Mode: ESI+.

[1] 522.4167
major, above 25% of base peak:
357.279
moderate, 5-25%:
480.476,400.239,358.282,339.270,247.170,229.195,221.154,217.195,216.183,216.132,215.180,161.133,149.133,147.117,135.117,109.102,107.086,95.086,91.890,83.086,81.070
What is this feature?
Fragments with one fitting formula: 161.133 C12H17+, 149.133 C11H17+, 147.117 C11H15+, 135.117 C10H15+, 109.102 C8H13+, 107.086 C8H11+, 95.086 C7H11+, 83.086 C6H11+, 81.070 C6H9+. Formula: undetermined. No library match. It comes off at 7.0 min.

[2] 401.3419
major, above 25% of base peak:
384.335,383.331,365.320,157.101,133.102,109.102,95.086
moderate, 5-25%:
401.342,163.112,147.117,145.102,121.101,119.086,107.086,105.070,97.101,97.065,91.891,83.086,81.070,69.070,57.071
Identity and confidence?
[M+H]+ of C27H44O2; a weak lead is CC(C)CCCC(C)C1CCC2C3C(O)CC4=CCC(=O)CC4(C)C3CCC12C or something close to it. Likely class: Steroids and steroid derivatives. (p = 0.51). It comes off at 7.1 min.
Peak assignments: 401.342 = C27H45O2+ precursor | 383.331 = C27H43O+ | 365.320 = C27H41+ | 163.112 = C11H15O+ | 157.101 = C12H13+ | 147.117 = C11H15+ | 145.102 = C11H13+ | 133.102 = C10H13+ | 121.101 = C9H13+ | 119.086 = C9H11+ | 109.102 = C8H13+ | 107.086 = C8H11+ | 105.070 = C8H9+ | 97.101 = C7H13+ | 97.065 = C6H9O+ | 95.086 = C7H11+ | 83.086 = C6H11+ | 81.070 = C6H9+ | 69.070 = C5H9+ | 57.071 = C4H9+
Possible structures for C27H44O2 [M+H]+ (probability): 30% 7-alpha-hydroxy-4-cholesten-3-one, CC(C)CCCC(C)C1CCC2C3C(O)CC4=CC(=O)CCC4(C)C3CCC12C | 7% CC(C)CCCC(C)C1CCC2C3CC(O)C4=CC(=O)CCC4(C)C3CCC12C | 7% CC(C)CCCC(C)C1CCC2C3C(O)CC4=CCC(=O)CC4(C)C3CCC12C | 6% Cholesta-5,7-diene-1,3-diol, CC(C)CCCC(C)C1CCC2C3=CC=C4CC(O)CC(O)C4(C)C3CCC21C | 6% cholesta-5,7-dien-3beta,25-diol, CC(CCCC(C)(C)O)C1CCC2C3=CC=C4CC(O)CCC4(C)C3CCC21C | 44% not listed

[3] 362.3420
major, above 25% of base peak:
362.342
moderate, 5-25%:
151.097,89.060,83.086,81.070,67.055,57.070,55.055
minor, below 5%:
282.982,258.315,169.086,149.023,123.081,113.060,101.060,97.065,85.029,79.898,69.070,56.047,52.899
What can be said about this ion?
Ion formula probably C24H44NO+. It comes off at 7.5 min.

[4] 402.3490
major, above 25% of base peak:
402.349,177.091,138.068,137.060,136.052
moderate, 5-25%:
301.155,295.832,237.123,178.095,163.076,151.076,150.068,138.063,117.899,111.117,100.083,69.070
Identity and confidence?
Fragments with one fitting formula: 151.076 C9H11O2+, 111.117 C8H15+, 69.070 C5H9+. Formula: undetermined. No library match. It comes off at 8.2 min.

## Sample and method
Source: Homo sapiens
Mass spectrometer: Q Exactive
Study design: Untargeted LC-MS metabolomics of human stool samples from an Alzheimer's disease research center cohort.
Material: stool
Dataset: U19 Stanford ADRC Samples
MassIVE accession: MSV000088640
